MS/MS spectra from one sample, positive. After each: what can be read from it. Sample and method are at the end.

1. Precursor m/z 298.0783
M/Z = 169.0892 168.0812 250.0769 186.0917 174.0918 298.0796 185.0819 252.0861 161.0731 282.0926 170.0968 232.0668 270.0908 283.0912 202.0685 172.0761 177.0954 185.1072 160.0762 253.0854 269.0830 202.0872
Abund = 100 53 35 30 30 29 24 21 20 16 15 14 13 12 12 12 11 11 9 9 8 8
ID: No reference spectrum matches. No formula scored well. Mass differences fit CH4S to 250.0769. RT 12.4 min.

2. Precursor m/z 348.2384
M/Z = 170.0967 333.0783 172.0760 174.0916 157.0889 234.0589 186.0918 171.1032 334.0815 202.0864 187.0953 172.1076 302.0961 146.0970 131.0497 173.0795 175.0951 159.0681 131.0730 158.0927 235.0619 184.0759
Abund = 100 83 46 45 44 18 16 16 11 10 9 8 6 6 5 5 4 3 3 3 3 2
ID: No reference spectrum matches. No formula scored well. Small ions: 146.0970 C10H12N+. RT 12.4 min.

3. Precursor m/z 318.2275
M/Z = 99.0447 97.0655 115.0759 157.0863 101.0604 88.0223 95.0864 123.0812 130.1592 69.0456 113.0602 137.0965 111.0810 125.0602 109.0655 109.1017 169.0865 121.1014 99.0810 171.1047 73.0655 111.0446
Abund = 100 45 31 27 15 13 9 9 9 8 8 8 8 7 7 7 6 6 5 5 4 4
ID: Ion formula probably C16H32NO5+. RT 12.4 min.
Assigned peaks: m/z 73.0655 C4H9O+ | m/z 95.0864 C7H11+ | m/z 97.0655 C6H9O+ | m/z 99.0447 C5H7O2+ | m/z 99.0810 C6H11O+ | m/z 101.0604 C5H9O2+ | m/z 109.0655 C7H9O+ | m/z 109.1017 C8H13+ | m/z 111.0446 C6H7O2+ | m/z 111.0810 C7H11O+ | m/z 113.0602 C6H9O2+ | m/z 115.0759 C6H11O2+ | m/z 121.1014 C9H13+ | m/z 123.0812 C8H11O+ | m/z 125.0602 C7H9O2+ | m/z 130.1592 C8H20N+ | m/z 137.0965 C9H13O+ | m/z 157.0863 C8H13O3+ | m/z 169.0865 C9H13O3+

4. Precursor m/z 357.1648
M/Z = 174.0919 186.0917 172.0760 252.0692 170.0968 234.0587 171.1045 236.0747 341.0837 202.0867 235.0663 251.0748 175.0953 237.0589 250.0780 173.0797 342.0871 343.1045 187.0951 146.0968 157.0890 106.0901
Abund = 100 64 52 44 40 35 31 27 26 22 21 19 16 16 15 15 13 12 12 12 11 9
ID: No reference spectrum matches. No formula scored well. Small ions: 146.0968 C10H12N+. RT 12.4 min.

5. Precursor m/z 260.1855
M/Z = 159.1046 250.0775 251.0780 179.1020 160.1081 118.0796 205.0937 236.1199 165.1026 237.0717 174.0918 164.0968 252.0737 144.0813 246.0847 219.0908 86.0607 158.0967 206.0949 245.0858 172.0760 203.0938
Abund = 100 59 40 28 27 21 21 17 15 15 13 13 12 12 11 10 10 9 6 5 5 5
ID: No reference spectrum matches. No formula scored well. Small ions: 86.0607 C4H8NO+. RT 12.4 min.

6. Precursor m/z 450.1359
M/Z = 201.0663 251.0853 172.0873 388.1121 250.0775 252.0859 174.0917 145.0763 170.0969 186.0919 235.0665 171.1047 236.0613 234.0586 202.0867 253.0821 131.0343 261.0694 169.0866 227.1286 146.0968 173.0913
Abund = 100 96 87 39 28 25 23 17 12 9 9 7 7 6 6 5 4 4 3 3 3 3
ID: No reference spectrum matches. No formula scored well. Small ions: 172.0873 C10H10N3+, 145.0763 C9H9N2+. RT 12.4 min.

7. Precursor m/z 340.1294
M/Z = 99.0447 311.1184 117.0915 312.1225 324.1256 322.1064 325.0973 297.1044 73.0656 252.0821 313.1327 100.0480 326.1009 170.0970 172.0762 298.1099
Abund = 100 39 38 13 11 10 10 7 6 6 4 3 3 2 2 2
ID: Ion formula probably C18H18N3O4+. RT 12.4 min.

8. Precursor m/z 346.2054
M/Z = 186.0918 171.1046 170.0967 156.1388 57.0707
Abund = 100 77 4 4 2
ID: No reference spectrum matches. Formula candidates: C17H32NO4S+ (85% of fragment height). Top candidate: [M+H]+ of C17H31NO4S. RT 12.4 min.

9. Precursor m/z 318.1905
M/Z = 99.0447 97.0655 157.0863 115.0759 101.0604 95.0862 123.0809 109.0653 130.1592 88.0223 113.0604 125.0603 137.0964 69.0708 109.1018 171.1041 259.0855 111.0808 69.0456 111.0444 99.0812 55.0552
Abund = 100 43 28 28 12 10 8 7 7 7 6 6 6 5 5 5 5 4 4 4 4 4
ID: C15H28NO6+; most likely C15H24O6 as [M+NH4]+. No structure assigned. RT 12.4 min.
Assigned peaks: m/z 55.0552 C4H7+ | m/z 69.0708 C5H9+ | m/z 95.0862 C7H11+ | m/z 97.0655 C6H9O+ | m/z 99.0447 C5H7O2+ | m/z 99.0812 C6H11O+ | m/z 101.0604 C5H9O2+ | m/z 109.0653 C7H9O+ | m/z 109.1018 C8H13+ | m/z 111.0444 C6H7O2+ | m/z 111.0808 C7H11O+ | m/z 113.0604 C6H9O2+ | m/z 115.0759 C6H11O2+ | m/z 123.0809 C8H11O+ | m/z 125.0603 C7H9O2+ | m/z 137.0964 C9H13O+ | m/z 157.0863 C8H13O3+

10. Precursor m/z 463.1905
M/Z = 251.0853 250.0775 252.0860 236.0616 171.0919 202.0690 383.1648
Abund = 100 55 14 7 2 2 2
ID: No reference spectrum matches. Formula candidates: C23H31N2O6S+ (97% of fragment height). Top candidate: [M+H]+ of C23H30N2O6S. RT 12.4 min.

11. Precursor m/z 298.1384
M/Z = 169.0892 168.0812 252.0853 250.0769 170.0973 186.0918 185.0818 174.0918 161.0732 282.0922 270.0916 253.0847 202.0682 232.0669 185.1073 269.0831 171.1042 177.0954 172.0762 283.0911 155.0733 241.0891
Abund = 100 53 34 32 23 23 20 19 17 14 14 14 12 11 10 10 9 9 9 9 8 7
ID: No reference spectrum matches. Formula candidates: C17H20N3S+ (32% of fragment height). RT 12.4 min.

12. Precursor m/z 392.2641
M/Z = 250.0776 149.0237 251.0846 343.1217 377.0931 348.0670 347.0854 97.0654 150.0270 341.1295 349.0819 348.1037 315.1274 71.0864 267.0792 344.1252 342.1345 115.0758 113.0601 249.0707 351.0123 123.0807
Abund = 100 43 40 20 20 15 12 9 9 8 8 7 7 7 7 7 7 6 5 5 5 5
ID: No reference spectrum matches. No formula scored well. Small ions: 115.0758 C6H11O2+, 113.0601 C6H9O2+, 97.0654 C6H9O+, 71.0864 C5H11+. RT 12.4 min.

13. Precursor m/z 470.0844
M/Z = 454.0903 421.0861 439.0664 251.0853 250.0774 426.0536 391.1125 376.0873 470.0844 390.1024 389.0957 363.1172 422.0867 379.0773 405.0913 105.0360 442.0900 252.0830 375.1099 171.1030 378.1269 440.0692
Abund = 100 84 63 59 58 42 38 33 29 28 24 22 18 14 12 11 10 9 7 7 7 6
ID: Reads as metal adduct ion. RT 12.4 min.

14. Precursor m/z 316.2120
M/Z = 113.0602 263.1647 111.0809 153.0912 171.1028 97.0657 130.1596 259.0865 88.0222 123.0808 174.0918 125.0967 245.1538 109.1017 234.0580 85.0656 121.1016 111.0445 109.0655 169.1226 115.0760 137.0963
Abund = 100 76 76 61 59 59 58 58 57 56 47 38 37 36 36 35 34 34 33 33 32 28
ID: Ion formula probably C16H30NO5+. RT 12.5 min.
Assigned peaks: m/z 85.0656 C5H9O+ | m/z 97.0657 C6H9O+ | m/z 109.0655 C7H9O+ | m/z 109.1017 C8H13+ | m/z 111.0445 C6H7O2+ | m/z 111.0809 C7H11O+ | m/z 113.0602 C6H9O2+ | m/z 115.0760 C6H11O2+ | m/z 121.1016 C9H13+ | m/z 123.0808 C8H11O+ | m/z 125.0967 C8H13O+ | m/z 137.0963 C9H13O+ | m/z 153.0912 C9H13O2+ | m/z 169.1226 C10H17O2+ | m/z 245.1538 C16H21O2+ | m/z 263.1647 C16H23O3+

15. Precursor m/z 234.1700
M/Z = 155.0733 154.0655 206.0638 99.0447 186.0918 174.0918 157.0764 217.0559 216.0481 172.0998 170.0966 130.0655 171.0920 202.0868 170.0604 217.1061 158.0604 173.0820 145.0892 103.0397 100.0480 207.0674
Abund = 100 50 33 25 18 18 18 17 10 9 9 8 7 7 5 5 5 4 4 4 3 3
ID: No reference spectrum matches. No formula scored well. RT 12.5 min.

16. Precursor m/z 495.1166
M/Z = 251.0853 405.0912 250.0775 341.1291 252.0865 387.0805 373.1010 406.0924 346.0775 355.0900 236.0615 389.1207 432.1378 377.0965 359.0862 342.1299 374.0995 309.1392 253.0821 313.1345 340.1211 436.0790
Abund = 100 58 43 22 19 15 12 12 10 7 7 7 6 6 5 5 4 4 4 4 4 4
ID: Ion formula probably C24H23N4O4S2+. RT 12.5 min.
Assigned peaks: m/z 250.0775 C12H14N2O2S+• | m/z 251.0853 C12H15N2O2S+ | m/z 377.0965 C21H17N2O3S+ | m/z 387.0805 C22H15N2O3S+ | m/z 405.0912 C22H17N2O4S+

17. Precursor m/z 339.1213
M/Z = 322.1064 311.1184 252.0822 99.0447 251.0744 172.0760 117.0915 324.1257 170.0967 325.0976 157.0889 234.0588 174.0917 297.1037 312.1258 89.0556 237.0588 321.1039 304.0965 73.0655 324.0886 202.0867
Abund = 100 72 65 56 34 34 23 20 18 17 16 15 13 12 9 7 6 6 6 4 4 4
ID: Ion formula probably C15H24KO6+. This ion alone may not settle the call. Some main peaks are unassigned, so the spectrum may be mixed. RT 12.5 min.

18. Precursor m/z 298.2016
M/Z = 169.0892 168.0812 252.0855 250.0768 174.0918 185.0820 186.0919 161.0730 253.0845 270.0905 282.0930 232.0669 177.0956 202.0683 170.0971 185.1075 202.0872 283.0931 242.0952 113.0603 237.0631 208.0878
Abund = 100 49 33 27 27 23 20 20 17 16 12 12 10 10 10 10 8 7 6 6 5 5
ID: Ion formula probably C16H28NO4+. Some main peaks are unassigned, so the spectrum may be mixed. RT 12.5 min.

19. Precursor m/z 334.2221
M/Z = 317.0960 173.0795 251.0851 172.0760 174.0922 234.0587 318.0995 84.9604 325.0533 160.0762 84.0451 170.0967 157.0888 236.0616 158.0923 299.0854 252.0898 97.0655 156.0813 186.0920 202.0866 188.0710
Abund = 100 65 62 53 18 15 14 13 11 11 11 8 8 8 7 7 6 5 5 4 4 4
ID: Ion formula probably C16H32NO6+. This ion alone may not settle the call. Some main peaks are unassigned, so the spectrum may be mixed. RT 12.5 min.

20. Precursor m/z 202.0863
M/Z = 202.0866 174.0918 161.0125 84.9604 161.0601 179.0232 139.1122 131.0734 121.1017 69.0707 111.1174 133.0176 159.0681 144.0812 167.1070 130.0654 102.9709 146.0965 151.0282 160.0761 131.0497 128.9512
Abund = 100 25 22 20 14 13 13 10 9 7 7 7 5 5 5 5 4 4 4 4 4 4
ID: Ion formula probably C12H12NO2+. RT 12.5 min.

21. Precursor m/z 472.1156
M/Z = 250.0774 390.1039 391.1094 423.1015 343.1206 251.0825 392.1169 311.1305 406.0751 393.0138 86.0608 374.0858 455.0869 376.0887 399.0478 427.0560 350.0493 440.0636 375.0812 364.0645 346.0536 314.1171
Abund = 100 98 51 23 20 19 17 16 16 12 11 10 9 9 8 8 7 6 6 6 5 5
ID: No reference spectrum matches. Formula candidates: C20H23N3NaO7S+ (76% of fragment height). Small ions: 86.0608 C4H8NO+. RT 12.5 min.

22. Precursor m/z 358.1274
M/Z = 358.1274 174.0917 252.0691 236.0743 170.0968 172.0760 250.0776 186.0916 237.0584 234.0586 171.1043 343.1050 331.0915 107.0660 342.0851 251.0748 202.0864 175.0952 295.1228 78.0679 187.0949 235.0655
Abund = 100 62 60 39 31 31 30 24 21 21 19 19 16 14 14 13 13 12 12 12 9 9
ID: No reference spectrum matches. No formula scored well. RT 12.5 min.

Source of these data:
Source given for the study: environmental samples
Run details: method: amino acid targeted analysis; material: fracking fluid
Study: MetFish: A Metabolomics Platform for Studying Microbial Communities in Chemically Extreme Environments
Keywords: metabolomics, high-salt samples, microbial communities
